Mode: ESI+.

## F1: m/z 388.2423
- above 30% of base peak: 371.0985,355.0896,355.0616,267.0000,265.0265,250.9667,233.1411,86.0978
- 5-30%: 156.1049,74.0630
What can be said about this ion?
Unassigned. RT 15.5 min.

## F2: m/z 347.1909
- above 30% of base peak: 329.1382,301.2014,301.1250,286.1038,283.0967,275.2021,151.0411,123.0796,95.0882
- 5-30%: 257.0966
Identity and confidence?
Unknown. RT 15.5 min.

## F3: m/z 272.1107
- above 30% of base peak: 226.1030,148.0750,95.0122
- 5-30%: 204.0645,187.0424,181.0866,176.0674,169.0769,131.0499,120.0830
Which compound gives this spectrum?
Not annotated. RT 15.5 min.

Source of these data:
Source given for the study: vinegar
Mass spectrometer: Agilent 5977B,  TripleTOF5600
Material: commercial vinegar
Title: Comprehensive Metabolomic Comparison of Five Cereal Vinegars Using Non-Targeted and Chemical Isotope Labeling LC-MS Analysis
